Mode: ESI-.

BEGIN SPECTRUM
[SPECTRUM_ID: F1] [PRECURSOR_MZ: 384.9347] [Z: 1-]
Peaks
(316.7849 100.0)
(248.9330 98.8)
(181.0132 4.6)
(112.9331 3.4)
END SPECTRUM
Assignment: Reads as inorganic or metal-containing ion. (p = 0.65). Observed at 627 s. Energy setting: 35.

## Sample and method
Instrument: LTQ-FT (Thermo Fisher Scientific)
Sample: a blank or control run
Title: LC-MS analysis of parsley
